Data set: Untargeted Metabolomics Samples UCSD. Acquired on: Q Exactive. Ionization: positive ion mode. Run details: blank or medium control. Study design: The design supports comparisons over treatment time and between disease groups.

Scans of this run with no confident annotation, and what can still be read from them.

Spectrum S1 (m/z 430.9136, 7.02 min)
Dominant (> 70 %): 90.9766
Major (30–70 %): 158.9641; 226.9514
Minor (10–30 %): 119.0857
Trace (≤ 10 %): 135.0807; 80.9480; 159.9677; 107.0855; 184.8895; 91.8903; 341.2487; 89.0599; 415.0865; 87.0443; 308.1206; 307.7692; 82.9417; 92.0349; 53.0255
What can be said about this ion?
Reads as salt cluster ion (C6H6O12Na7+).

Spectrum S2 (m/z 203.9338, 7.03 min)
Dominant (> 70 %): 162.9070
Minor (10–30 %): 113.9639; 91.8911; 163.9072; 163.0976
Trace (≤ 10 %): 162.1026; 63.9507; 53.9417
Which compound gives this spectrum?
Likely inorganic or metal-containing ion.

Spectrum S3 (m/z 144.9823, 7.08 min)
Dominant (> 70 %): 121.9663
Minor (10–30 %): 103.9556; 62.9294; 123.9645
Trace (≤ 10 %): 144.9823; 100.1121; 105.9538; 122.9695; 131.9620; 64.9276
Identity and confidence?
Likely inorganic or metal-containing ion.
